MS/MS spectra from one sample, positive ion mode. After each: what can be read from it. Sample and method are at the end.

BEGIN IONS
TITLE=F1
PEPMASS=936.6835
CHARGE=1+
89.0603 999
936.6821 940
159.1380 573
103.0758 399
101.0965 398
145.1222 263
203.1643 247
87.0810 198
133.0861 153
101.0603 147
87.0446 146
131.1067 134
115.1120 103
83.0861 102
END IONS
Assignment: Tentative composition C46H98NO17+. The call may need more than this one scan. Confidence 0.65. Retention 2.6 min.

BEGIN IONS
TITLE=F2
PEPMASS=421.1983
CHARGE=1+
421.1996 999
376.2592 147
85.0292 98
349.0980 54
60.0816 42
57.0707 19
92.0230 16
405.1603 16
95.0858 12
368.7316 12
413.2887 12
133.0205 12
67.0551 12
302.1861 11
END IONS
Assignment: Low-mass fragments fit 95.0858 C7H11+, 85.0292 C4H5O2+, 60.0816 C3H10N+. Often a marker: 85.0292 (the acylcarnitine marker); isomers are possible. Retention 2.6 min.

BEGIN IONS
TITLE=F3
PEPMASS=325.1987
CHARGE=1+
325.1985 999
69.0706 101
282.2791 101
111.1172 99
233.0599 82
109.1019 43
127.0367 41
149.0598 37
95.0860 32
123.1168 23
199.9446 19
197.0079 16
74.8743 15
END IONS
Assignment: C16H30NaO5+; most likely C16H30O5 as [M+Na]+. No structure assigned. This ion alone may not settle the call. Confidence 0.86. Retention 2.6 min.

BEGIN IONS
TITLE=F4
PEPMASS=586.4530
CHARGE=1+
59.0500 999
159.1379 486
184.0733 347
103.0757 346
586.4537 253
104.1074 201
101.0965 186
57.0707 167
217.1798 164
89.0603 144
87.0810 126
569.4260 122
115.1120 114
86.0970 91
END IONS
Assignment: Low-mass fragments fit 115.1120 C7H15O+, 104.1074 C5H14NO+, 103.0757 C5H11O2+, 101.0965 C6H13O+, 89.0603 C4H9O2+, 87.0810 C5H11O+, 86.0970 C5H12N+. Often a marker: 104.1074 (choline); isomers are possible. Retention 2.6 min.

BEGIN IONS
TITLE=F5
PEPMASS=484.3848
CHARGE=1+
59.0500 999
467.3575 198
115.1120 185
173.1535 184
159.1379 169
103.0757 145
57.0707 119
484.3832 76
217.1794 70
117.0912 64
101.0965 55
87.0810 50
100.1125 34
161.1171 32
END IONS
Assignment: Fragments: 173.1535 C10H21O2+, 115.1120 C7H15O+, 59.0500 C3H7O+. Tentative composition C24H54NO8+. Confidence 0.52. Retention 2.6 min.

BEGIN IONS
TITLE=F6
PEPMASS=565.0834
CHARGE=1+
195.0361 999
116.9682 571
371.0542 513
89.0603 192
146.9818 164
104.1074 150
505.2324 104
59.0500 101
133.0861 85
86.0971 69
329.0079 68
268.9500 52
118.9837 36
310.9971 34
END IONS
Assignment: Low-mass fragments fit 133.0861 C6H13O3+, 104.1074 C5H14NO+, 89.0603 C4H9O2+, 86.0971 C5H12N+. Often a marker: 89.0603 (polyethylene glycol unit); isomers are possible. Retention 2.6 min.

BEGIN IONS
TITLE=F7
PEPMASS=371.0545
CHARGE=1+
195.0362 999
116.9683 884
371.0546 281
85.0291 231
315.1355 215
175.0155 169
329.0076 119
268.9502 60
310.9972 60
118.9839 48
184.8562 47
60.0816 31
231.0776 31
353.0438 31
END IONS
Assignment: Likely metal adduct ion. Confidence 0.78. Retention 2.6 min.

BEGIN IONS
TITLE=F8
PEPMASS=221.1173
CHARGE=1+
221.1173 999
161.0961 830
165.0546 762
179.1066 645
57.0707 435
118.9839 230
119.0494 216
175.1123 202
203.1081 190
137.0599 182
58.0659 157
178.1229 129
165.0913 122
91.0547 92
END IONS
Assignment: Neutral losses: C2H2O to 179.1066, CH2O2 to 175.1123, C4H8 to 165.0546, C2H4O2 to 161.0961. Fragments: 179.1066 C11H15O2+, 175.1123 C12H15O+, 165.0546 C9H9O3+, 161.0961 C11H13O+, 119.0494 C8H7O+, 57.0707 C4H9+. C13H17O3+; most likely C13H16O3 as [M+H]+. No structure assigned. Confidence 0.73. Retention 2.6 min.

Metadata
Source: Homo sapiens
Mass spectrometer: Q-Exactive MS
Study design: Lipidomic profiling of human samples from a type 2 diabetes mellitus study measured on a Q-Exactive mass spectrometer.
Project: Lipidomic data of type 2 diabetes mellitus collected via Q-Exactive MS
Keywords: metabolomics
